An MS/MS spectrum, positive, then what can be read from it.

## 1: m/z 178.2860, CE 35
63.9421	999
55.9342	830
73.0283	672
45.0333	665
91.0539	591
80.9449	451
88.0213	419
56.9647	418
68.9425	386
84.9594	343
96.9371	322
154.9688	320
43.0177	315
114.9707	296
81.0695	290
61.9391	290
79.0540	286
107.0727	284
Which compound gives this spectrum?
Unknown. RT 387 s.

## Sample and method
Organism: Homo sapiens
MS platform: Thermo Orbitrap Fusion Lumos Tribrid
This injection: method: reversed-phase positive; time: day 28 after CAR T infusion; treatment: CD19 CAR T cell therapy; clinical group: leukemia, long-term responder to CD19 CAR T therapy; material: bone marrow serum; sample source: Bone marrow serum
Project: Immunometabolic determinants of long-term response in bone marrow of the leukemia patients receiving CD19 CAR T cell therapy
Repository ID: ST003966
